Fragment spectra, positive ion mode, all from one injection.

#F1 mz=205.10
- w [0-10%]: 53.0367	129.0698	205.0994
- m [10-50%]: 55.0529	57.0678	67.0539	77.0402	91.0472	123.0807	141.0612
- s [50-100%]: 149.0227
Low-mass fragments fit 129.0698 C10H9+, 67.0539 C5H7+. Retention time: 18.0 min.

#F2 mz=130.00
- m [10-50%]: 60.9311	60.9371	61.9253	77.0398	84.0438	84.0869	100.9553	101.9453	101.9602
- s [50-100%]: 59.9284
Reads as inorganic or metal-containing ion. Retention time: 18.0 min.

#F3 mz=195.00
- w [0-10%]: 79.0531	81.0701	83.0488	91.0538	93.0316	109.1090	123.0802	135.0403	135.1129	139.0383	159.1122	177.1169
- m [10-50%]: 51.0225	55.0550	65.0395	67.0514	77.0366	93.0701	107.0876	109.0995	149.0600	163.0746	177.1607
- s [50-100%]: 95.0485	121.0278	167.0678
Unknown. Retention time: 18.0 min.

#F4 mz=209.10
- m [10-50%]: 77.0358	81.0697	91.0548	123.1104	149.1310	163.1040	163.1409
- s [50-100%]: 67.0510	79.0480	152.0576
Reads as inorganic or metal-containing ion. This scan alone may not settle the call. Retention time: 18.0 min.

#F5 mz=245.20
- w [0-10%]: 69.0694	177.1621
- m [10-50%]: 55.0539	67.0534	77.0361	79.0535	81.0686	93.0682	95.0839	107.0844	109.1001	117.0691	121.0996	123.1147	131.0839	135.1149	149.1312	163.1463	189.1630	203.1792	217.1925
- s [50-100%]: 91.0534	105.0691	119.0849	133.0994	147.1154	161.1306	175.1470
Reads as inorganic or metal-containing ion. This scan alone may not settle the call. Retention time: 18.0 min.

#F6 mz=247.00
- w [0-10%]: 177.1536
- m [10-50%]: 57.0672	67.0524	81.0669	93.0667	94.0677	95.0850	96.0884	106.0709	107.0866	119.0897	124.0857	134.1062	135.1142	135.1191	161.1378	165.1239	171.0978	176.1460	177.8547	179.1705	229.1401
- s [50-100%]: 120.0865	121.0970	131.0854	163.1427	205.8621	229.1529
Reads as inorganic or metal-containing ion. This scan alone may not settle the call. Retention time: 18.0 min.

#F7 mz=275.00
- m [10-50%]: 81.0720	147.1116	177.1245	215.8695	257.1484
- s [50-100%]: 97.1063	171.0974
Reads as inorganic or metal-containing ion. This scan alone may not settle the call. Retention time: 18.0 min.

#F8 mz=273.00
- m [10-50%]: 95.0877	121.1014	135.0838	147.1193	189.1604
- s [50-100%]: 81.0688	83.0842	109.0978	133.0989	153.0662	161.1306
No annotation. Retention time: 18.0 min.

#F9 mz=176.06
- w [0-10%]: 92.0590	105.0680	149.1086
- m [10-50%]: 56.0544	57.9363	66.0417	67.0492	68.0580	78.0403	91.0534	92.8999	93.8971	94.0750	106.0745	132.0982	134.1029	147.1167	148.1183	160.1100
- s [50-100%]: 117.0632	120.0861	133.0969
Reads as inorganic or metal-containing ion. This scan alone may not settle the call. Retention time: 18.0 min.

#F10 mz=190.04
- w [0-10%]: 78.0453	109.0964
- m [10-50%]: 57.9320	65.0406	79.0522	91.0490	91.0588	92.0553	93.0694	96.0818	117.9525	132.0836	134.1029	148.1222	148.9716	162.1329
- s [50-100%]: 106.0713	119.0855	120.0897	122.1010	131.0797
Reads as inorganic or metal-containing ion. This scan alone may not settle the call. Retention time: 18.1 min.

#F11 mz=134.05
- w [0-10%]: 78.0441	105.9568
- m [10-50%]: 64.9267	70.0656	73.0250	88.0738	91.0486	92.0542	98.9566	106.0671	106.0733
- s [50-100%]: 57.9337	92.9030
Reads as inorganic or metal-containing ion. This scan alone may not settle the call. Retention time: 18.1 min.

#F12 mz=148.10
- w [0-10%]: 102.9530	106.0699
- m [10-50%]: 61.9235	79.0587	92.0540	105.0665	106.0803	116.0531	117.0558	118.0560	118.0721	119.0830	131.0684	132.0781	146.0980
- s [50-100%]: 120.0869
Reads as inorganic or metal-containing ion. This scan alone may not settle the call. Retention time: 18.1 min.

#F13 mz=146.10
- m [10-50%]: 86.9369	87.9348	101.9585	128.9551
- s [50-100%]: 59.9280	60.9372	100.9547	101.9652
Reads as inorganic or metal-containing ion. Retention time: 18.1 min.

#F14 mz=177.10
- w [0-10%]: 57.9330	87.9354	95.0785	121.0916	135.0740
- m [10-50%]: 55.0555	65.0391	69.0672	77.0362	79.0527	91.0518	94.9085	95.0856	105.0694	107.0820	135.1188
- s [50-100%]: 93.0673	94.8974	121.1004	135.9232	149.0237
Low-mass fragments fit 105.0694 C8H9+, 95.0856 C7H11+. Retention time: 18.1 min.

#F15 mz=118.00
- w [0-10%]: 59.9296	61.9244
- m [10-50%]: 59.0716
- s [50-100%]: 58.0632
Reads as inorganic or metal-containing ion. This scan alone may not settle the call. Retention time: 18.1 min.

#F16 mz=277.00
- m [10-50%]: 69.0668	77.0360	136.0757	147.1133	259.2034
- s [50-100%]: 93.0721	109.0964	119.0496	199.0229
Unknown. Retention time: 18.1 min.

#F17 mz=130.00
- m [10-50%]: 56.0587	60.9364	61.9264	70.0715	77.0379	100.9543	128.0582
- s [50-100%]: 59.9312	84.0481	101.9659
Reads as inorganic or metal-containing ion. This scan alone may not settle the call. Retention time: 18.1 min.

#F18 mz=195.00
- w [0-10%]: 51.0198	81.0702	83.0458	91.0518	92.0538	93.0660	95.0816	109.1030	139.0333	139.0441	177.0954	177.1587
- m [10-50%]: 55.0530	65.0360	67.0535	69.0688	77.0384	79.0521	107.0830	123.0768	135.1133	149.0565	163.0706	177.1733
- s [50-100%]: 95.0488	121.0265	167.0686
Unassigned. Retention time: 18.1 min.

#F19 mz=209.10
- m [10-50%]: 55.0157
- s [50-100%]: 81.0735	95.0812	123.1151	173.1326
Reads as inorganic or metal-containing ion. This scan alone may not settle the call. Retention time: 18.1 min.

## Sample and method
Sample origin: Mus musculus
Acquired on: ABI Sciex 5600 TripleTOF
Study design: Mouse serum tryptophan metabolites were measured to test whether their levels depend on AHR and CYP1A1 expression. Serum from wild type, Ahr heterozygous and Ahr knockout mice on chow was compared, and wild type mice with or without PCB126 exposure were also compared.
Genotype: wild type
Material: serum
Treatment: none (chow diet)
Title: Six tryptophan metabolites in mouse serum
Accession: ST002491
